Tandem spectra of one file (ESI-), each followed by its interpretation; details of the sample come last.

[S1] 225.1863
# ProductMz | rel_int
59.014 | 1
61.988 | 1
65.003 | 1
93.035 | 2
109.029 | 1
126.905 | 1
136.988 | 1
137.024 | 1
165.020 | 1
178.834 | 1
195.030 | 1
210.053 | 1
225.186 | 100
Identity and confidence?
Ion formula probably C14H25O2-. CE 27.5.

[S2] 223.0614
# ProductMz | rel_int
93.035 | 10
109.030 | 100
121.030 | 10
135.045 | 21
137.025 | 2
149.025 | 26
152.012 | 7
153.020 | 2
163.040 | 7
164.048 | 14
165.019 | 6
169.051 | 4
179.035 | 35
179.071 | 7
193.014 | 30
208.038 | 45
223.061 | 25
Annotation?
Ion formula probably C11H11O5-. The call may need more than this one scan. (p = 0.81). CE 27.5.
Peak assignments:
  93.035 C6H5O- (loss of C5H6O4)
  109.030 C6H5O2- (loss of C5H6O3)
  121.030 C7H5O2- (loss of C4H6O3)
  135.045 C8H7O2- (loss of C3H4O3)
  149.025 C8H5O3- (loss of C3H6O2)
  163.040 C9H7O3- (loss of C2H4O2)
  164.048 C9H8O3-•
  165.019 C8H5O4- (loss of C3H6O)
  179.035 C9H7O4- (loss of C2H4O)
  179.071 C10H11O3- (loss of CO2)
  193.014 C9H5O5- (loss of C2H6)
  208.038 C10H8O5-•
  223.061 precursor

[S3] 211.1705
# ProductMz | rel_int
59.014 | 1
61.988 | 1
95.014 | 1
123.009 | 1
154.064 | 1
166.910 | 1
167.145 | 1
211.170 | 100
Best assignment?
Ion formula probably C13H23O2-. CE 27.5.

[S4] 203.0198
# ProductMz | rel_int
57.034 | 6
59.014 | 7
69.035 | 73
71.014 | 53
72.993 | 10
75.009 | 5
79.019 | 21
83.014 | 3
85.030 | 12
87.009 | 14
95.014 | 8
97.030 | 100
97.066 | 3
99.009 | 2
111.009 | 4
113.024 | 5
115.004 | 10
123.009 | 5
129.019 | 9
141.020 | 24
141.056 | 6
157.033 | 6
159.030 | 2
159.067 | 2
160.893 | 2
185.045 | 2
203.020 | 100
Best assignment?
[M-H]- of C7H8O7; best candidate, uncertain: Daucic acid, O=C(O)C1=CC(O)C(O)C(C(=O)O)O1. (p = 0.62). CE 27.5.
Peak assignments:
  57.034 C3H5O- (loss of C4H2O6)
  59.014 C2H3O2- (loss of C5H4O5)
  69.035 C4H5O- (loss of C3H2O6)
  71.014 C3H3O2- (loss of C4H4O5)
  72.993 C2HO3- (loss of C5H6O4)
  75.009 C2H3O3- (loss of C5H4O4)
  79.019 C5H3O- (loss of C2H4O6)
  85.030 C4H5O2- (loss of C3H2O5)
  87.009 C3H3O3- (loss of C4H4O4)
  95.014 C5H3O2- (loss of C2H4O5)
  97.030 C5H5O2- (loss of C2H2O5)
  113.024 C5H5O3- (loss of C2H2O4)
  115.004 C4H3O4- (loss of C3H4O3)
  129.019 C5H5O4- (loss of C2H2O3)
  141.020 C6H5O4- (loss of CH2O3)
  203.020 precursor
Possible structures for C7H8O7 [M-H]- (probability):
  Daucic acid, O=C(O)C1=CC(O)C(O)C(C(=O)O)O1 (62%)
  O=C(O)CC(O)C1OC(=O)C(O)=C1O (4%)
  other (34%)

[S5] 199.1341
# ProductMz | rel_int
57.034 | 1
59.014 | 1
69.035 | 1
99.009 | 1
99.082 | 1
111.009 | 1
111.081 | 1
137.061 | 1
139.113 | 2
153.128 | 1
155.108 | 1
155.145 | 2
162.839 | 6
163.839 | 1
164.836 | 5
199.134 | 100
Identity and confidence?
The ion is C11H19O3-. CE 27.5.

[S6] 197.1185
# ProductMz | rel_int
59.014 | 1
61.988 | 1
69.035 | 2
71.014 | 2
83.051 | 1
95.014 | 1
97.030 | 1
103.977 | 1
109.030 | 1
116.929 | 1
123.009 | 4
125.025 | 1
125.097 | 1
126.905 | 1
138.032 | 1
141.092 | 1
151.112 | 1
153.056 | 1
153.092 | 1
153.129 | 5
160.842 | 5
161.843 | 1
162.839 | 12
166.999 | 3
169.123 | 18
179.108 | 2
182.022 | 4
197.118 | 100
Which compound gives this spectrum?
The ion is C11H17O3-. CE 27.5.

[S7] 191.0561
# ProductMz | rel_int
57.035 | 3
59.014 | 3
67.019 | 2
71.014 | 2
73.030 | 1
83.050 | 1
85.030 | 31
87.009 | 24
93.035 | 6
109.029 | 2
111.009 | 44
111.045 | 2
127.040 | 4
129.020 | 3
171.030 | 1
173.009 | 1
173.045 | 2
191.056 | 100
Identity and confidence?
[M-H]- of C7H12O6; best candidate, uncertain: Quinic acid, O=C(O)C1(O)CC(O)C(O)C(O)C1. The call may need more than this one scan. (p = 0.55). CE 27.5.
Peak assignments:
  57.035 C3H5O- (loss of C4H6O5)
  59.014 C2H3O2- (loss of C5H8O4)
  67.019 C4H3O- (loss of C3H8O5)
  85.030 C4H5O2- (loss of C3H6O4)
  87.009 C3H3O3- (loss of C4H8O3)
  93.035 C6H5O- (loss of CH6O5)
  109.029 C6H5O2- (loss of CH6O4)
  111.009 C5H3O3- (loss of C2H8O3)
  111.045 C6H7O2- (loss of CH4O4)
  127.040 C6H7O3- (loss of CH2O2 + H2O)
  129.020 C5H5O4- (loss of C2H6O2)
  173.045 C7H9O5- (loss of H2O)
  191.056 precursor
Possible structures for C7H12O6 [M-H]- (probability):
  Quinic acid, O=C(O)C1(O)CC(O)C(O)C(O)C1 (55%)
  other (45%)

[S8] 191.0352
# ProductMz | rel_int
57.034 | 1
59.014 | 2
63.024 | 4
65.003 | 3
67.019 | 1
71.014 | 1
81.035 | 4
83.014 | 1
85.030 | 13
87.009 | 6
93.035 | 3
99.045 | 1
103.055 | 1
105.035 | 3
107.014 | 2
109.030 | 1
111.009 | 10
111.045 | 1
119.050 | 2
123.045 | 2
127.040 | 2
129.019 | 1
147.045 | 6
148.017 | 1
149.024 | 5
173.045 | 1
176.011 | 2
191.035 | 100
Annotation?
Ion C10H7O4-, likely [M-H]- of C10H8O4; structure open. (p = 0.98). CE 27.5.
Peak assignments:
  59.014 C2H3O2- (loss of C8H4O2)
  63.024 C5H3- (loss of C5H4O4)
  65.003 C4HO- (loss of C6H6O3)
  67.019 C4H3O- (loss of C6H4O3)
  71.014 C3H3O2- (loss of C7H4O2)
  83.014 C4H3O2- (loss of C6H4O2)
  87.009 C3H3O3- (loss of C7H4O)
  93.035 C6H5O- (loss of C4H2O3)
  103.055 C8H7- (loss of C2O4)
  105.035 C7H5O- (loss of C3H2O3)
  109.030 C6H5O2- (loss of C4H2O2)
  111.009 C5H3O3- (loss of C5H4O)
  119.050 C8H7O- (loss of C2O3)
  147.045 C9H7O2- (loss of CO2)
  149.024 C8H5O3- (loss of C2H2O)
  191.035 precursor
Possible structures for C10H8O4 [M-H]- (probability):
  Noreugenin, Cc1cc(=O)c2c(O)cc(O)cc2o1 (12%)
  5,7-dihydroxy-4-methylcoumarin, Cc1cc(=O)oc2cc(O)cc(O)c12 (8%)
  1H-2-benzopyran-1-one, 6,8-dihydroxy-3-methyl-, Cc1cc2cc(O)cc(O)c2c(=O)o1 (4%)
  5,7-dihydroxy-4-methylisochromen-1-one, Cc1coc(=O)c2cc(O)cc(O)c12 (4%)
  5,7-Dihydroxy-3-methylchromone, Cc1coc2cc(O)cc(O)c2c1=O (3%)
  other (69%)

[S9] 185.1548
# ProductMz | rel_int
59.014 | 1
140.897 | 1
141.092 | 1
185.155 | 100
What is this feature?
Ion C11H21O2-, likely [M-H]- of C11H22O2; structure open. (p = 0.96). CE 27.5.
Peak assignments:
  59.014 C2H3O2- (loss of C9H18)
  141.092 C8H13O2- (loss of C3H8)
  185.155 precursor

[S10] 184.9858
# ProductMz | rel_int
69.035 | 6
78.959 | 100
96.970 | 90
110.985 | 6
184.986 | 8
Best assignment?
[M-H]- of C3H7O7P; best candidate, uncertain: 3-phosphoglyceric acid, O=C(O)C(O)COP(=O)(O)O. (p = 0.59). CE 27.5.
Peak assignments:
  78.959 O3P- (loss of C3H6O4)
  96.970 H2O4P- (loss of C3H4O3)
  110.985 CH4O4P- (loss of C2H2O3)
  184.986 precursor
Possible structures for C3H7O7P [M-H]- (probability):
  3-phosphoglyceric acid, O=C(O)C(O)COP(=O)(O)O (59%)
  2-phosphoglyceric acid, O=C(O)C(CO)OP(=O)(O)O (22%)
  phosphono 2,3-dihydroxypropanoate, O=C(OP(=O)(O)O)C(O)CO (3%)
  other (16%)

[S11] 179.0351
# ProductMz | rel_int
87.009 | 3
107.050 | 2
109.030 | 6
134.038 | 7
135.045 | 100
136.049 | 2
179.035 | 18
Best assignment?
Likely Caffeic acid, O=C(O)C=Cc1ccc(O)c(O)c1 (C9H8O4, [M-H]-). (p = 0.87). CE 27.5.
Peak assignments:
  109.030 C6H5O2- (loss of C3H2O2)
  135.045 C8H7O2- (loss of CO2)
  179.035 precursor
Possible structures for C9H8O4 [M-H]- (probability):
  Caffeic acid, O=C(O)C=Cc1ccc(O)c(O)c1 (87%)
  other (13%)

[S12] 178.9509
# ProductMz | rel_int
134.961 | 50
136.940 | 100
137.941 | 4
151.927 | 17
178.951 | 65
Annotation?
Likely inorganic or metal-containing ion. (p = 0.80). CE 27.5.

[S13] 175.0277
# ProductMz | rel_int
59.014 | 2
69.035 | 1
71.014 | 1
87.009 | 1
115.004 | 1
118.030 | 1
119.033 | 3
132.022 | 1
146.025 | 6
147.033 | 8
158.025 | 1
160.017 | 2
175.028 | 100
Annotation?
Mass differences fit CO to 147.033, HNCO to 132.022. By mass alone: 71.014 C3H3O2-, 69.035 C4H5O-, 59.014 C2H3O2-. CE 27.5.

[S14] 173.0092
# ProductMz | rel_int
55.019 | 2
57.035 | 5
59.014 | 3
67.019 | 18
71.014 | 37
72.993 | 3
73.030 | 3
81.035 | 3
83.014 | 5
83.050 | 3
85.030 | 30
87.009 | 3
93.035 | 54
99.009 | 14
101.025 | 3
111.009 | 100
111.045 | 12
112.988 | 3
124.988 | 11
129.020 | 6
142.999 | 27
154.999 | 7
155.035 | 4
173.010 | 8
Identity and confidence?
[M-H]- of C6H6O6; a weak lead is Dehydroascorbic acid, O=C1OC(C(O)CO)C(=O)C1=O or something close to it. (p = 0.62). CE 27.5.
Peak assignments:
  57.035 C3H5O- (loss of C3O5)
  67.019 C4H3O- (loss of C2H2O5)
  71.014 C3H3O2- (loss of C3H2O4)
  83.014 C4H3O2- (loss of C2H2O4)
  85.030 C4H5O2- (loss of C2O4)
  99.009 C4H3O3- (loss of C2H2O3)
  111.009 C5H3O3- (loss of CH2O3)
  129.020 C5H5O4- (loss of CO2)
  142.999 C5H3O5- (loss of CH2O)
  173.010 precursor
Possible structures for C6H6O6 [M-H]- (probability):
  Dehydroascorbic acid, O=C1OC(C(O)CO)C(=O)C1=O (44%)
  2-hydroxy-2-(hydroxymethyl)-1,3-dioxepine-4,7-dione, O=C1C=CC(=O)OC(O)(CO)O1 (5%)
  other (51%)

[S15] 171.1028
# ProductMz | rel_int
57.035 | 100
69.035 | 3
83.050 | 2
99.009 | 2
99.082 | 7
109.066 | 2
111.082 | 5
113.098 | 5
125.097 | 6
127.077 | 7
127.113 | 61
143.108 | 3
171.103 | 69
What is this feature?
Ion formula probably C9H15O3-. The call may need more than this one scan. (p = 0.76). CE 27.5.
Peak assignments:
  57.035 C3H5O- (loss of C6H10O2)
  99.082 C6H11O- (loss of C3H4O2)
  111.082 C7H11O- (loss of C2H4O2)
  113.098 C7H13O- (loss of C2H2O2)
  125.097 C8H13O- (loss of CH2O2)
  127.077 C7H11O2- (loss of C2H4O)
  127.113 C8H15O- (loss of CO2)
  171.103 precursor

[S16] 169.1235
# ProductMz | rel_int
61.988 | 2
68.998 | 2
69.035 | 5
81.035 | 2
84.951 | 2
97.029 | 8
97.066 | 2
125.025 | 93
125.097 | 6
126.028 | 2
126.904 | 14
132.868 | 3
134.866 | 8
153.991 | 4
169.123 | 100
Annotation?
The ion is C10H17O2-. CE 27.5.

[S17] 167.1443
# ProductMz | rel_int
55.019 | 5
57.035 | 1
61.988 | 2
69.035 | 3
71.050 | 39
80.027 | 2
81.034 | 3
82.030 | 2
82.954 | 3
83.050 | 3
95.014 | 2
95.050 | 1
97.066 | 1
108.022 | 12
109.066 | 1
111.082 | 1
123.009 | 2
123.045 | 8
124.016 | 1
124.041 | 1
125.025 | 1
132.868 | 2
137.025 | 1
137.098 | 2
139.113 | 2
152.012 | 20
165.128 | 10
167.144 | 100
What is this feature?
Ion C11H19O-, likely [M-H]- of C11H20O; structure open. CE 27.5.

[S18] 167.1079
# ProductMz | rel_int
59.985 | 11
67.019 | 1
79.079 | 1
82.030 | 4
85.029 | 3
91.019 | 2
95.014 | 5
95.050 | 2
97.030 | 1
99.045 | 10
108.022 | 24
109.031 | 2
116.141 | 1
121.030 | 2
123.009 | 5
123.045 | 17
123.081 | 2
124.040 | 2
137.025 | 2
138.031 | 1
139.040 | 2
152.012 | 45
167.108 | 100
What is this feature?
The ion is C10H15O2-. CE 27.5.

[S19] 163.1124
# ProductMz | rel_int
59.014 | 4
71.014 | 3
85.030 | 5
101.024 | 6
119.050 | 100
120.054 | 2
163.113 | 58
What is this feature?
Ion formula probably C11H15O-. (p = 0.83). CE 27.5.
Peak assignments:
  119.050 C8H7O- (loss of C3H8)
  163.113 precursor

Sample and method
Source given for the study: Ilex latifolia
Acquired on: Q Exactive
Data set: Reference metabolome of Ilex latifolia, several tissues, redundant spectra removed
